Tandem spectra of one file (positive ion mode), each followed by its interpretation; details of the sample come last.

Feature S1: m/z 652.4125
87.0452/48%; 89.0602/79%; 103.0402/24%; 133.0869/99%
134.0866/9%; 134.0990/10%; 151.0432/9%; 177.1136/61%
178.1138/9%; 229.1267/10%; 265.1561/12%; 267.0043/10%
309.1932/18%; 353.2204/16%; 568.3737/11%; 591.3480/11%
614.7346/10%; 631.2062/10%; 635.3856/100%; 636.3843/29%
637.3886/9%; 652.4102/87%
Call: Likely HO-PEG14-OH, OCCOCCOCCOCCOCCOCCOCCOCCOCCOCCOCCOCCOCCOCCO (C28H58O15, [M+NH4]+). Class: Organooxygen compounds. Estimated probability 0.82. Eluted at 124 s.
Possible structures for C28H58O15 [M+NH4]+ (probability): HO-PEG14-OH, OCCOCCOCCOCCOCCOCCOCCOCCOCCOCCOCCOCCOCCOCCO: 0.82; other: 0.18
Peak formulas, by exact mass: 89.0602 C4H9O2+ (*CCOCCO); 133.0869 C6H13O3+ (*CCOCCOCCO); 309.1932 C17H27NO4+•; 353.2204 C19H31NO5+•; 635.3856 C28H59O15+ loss of NH3; 652.4102 C28H62NO15+ (precursor)

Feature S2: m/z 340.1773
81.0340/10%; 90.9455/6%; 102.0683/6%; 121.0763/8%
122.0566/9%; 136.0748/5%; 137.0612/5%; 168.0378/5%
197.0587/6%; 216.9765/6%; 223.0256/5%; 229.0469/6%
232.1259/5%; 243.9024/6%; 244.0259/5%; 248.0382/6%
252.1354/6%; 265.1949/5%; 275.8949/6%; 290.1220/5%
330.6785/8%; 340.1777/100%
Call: Fragments with one fitting formula: 121.0763 C7H9N2+, 81.0340 C5H5O+. Formula: undetermined. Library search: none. Eluted at 125 s.

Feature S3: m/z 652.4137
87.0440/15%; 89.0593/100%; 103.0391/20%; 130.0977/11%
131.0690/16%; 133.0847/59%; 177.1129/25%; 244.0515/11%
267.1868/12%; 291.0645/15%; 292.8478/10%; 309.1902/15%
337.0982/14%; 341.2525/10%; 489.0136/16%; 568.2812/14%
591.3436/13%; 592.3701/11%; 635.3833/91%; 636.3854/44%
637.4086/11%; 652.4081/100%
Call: Likely HO-PEG14-OH, OCCOCCOCCOCCOCCOCCOCCOCCOCCOCCOCCOCCOCCOCCO (C28H58O15, [M+NH4]+). This scan alone may not settle the call. Estimated probability 0.76. Eluted at 126 s.
Possible structures for C28H58O15 [M+NH4]+ (probability): HO-PEG14-OH, OCCOCCOCCOCCOCCOCCOCCOCCOCCOCCOCCOCCOCCOCCO: 0.76; other: 0.24
Peak formulas, by exact mass: 87.0440 C4H7O2+; 89.0593 C4H9O2+ (*CCOCCO); 103.0391 C4H7O3+; 177.1129 C8H17O4+ (*CCOCCOCCOCCO); 309.1902 C14H29O7+ (*CCOCCOCCOCCOCCOCCOCCO); 337.0982 C9H21O13+; 635.3833 C28H59O15+ loss of NH3; 652.4081 C28H62NO15+ (precursor)

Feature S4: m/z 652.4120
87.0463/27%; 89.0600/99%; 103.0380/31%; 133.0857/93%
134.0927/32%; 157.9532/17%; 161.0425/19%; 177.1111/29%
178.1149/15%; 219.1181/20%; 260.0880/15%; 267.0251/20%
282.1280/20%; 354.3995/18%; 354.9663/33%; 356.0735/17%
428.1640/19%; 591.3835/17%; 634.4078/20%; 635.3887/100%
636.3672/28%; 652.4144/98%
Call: Ion formula probably C28H62NO15+. Eluted at 127 s.

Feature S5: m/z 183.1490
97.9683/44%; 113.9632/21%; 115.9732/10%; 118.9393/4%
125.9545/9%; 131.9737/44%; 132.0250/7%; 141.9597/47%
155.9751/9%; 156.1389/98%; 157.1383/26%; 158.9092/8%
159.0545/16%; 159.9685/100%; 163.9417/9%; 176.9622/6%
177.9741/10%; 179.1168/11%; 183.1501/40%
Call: C10H19N2O+; most likely C10H18N2O as [M+H]+. No structure assigned. Some main peaks are unassigned, so the spectrum may be mixed. Eluted at 128 s.

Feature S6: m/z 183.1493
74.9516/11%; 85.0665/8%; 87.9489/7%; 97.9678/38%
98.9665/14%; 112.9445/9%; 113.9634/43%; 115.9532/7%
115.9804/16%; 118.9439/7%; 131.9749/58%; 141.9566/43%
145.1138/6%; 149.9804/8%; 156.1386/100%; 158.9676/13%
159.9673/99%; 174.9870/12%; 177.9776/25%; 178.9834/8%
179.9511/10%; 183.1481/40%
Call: C10H19N2O+; most likely C10H18N2O as [M+H]+. No structure assigned. Some main peaks are unassigned, so the spectrum may be mixed. Eluted at 129 s.

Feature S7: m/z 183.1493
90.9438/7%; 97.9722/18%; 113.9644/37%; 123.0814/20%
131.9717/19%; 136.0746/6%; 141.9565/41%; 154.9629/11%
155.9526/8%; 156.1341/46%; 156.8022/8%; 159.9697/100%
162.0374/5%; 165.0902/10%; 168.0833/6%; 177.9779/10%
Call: Ion formula probably C10H19N2O+. This spectrum alone may not be enough to confirm it. Some main peaks are unassigned, so the spectrum may be mixed. Eluted at 131 s.

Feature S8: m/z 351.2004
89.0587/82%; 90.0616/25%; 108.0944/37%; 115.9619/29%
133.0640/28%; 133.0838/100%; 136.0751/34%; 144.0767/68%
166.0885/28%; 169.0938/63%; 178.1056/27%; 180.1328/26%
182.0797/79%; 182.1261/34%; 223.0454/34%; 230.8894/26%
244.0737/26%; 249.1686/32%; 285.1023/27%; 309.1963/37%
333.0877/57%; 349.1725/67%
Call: Fragments with one fitting formula: 144.0767 C5H10N3O2+. Formula: undetermined. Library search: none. Eluted at 133 s.

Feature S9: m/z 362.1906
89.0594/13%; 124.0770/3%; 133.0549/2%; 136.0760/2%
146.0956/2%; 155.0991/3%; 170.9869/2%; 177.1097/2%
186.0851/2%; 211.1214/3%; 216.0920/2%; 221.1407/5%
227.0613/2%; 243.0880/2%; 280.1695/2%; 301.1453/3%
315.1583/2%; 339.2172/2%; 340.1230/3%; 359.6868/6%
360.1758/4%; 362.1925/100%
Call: Fragments with one fitting formula: 136.0760 C8H10NO+, 89.0594 C4H9O2+. Possible markers: 136.0760 (tyrosine immonium), 89.0594 (polyethylene glycol unit). Formula: undetermined. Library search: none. Eluted at 133 s.

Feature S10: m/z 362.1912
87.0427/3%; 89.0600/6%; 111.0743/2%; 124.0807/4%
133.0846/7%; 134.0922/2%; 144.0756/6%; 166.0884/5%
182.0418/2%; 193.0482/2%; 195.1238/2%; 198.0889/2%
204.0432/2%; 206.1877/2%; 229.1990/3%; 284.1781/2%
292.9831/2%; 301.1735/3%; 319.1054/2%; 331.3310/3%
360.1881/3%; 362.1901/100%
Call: Fragments with one fitting formula: 89.0600 C4H9O2+. Possible markers: 89.0600 (polyethylene glycol unit). Formula: undetermined. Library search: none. Eluted at 134 s.

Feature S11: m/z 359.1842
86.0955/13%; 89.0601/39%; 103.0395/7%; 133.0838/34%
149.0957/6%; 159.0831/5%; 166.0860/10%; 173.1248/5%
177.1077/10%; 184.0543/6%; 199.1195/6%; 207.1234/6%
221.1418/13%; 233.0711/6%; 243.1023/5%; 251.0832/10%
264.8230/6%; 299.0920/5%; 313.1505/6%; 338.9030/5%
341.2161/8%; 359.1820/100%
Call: Fragments with one fitting formula: 149.0957 C10H13O+, 103.0395 C4H7O3+, 89.0601 C4H9O2+. Possible markers: 89.0601 (polyethylene glycol unit). Formula: undetermined. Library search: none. Eluted at 135 s.

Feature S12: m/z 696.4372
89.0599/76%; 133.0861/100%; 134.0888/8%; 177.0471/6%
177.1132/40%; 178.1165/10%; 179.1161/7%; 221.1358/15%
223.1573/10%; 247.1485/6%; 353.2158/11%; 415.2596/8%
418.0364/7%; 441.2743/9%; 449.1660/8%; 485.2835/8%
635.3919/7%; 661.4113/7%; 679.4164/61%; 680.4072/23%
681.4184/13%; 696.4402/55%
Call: Ion formula probably C30H66NO16+. This scan alone may not settle the call. Estimated probability 0.78. Eluted at 135 s.
Peak formulas, by exact mass: 89.0599 C4H9O2+; 133.0861 C6H13O3+; 247.1485 C19H19+; 353.2158 C16H33O8+; 680.4072 C29H62NO16+ loss of CH4; 696.4402 C30H66NO16+ (precursor)

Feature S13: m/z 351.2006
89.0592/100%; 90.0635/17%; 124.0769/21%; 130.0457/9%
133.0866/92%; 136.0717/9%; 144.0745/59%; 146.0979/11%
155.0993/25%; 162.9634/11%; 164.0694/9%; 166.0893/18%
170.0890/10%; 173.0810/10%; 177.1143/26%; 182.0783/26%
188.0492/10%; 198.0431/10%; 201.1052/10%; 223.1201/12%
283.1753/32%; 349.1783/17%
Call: Fragments with one fitting formula: 173.0810 C8H13O4+, 89.0592 C4H9O2+. Possible markers: 89.0592 (polyethylene glycol unit). Formula: undetermined. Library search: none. Eluted at 136 s.

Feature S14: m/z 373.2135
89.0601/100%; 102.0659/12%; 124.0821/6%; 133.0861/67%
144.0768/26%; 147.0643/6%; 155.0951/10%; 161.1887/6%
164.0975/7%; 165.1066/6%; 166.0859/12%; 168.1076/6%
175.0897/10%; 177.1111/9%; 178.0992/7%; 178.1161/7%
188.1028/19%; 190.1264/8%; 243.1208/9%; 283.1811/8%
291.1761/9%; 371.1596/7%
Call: Likely magnesium adduct ion: MgC11H33N4O8+. Estimated probability 0.58. Eluted at 139 s.

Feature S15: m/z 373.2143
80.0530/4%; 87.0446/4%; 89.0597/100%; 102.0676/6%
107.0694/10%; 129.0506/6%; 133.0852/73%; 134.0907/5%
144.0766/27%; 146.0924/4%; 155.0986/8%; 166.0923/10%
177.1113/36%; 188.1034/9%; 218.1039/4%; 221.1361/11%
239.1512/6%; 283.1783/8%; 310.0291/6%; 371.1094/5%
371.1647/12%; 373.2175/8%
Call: Likely magnesium adduct ion: MgC11H33N4O8+. Estimated probability 0.58. Eluted at 139 s.

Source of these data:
Organism: Homo sapiens
Acquired on: maXis
Preparation in this study: Fecal extracts analysed by untargeted LC-MS/MS on a Bruker maXis qTOF mass spectrometer.
Plant types per week: fewer than 5
Method: maXis qTOF LC-MS/MS
Material: feces
Title: Feature-Based Molecular Networking Workshop - American Gut subset with metadata for plant consumption
